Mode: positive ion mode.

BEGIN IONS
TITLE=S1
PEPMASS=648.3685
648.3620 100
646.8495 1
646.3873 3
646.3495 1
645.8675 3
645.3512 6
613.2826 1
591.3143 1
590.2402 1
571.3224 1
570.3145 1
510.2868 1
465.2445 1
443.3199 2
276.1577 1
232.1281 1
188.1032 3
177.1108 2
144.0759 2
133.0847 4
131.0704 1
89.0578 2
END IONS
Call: Precursor loses C6H6 to 570.3145. Low-mass fragments fit 144.0759 C5H10N3O2+. Retention time: 4.1 min.

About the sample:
Organism or sample type: Homo sapiens
Acquired on: maXis
Preparation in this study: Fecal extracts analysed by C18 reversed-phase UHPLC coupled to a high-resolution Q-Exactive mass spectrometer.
Material: feces
Clinical group: healthy
Dataset: IBD Severity Part 2 Human Samples
Keywords: Human, IBD, Fecal, Serum
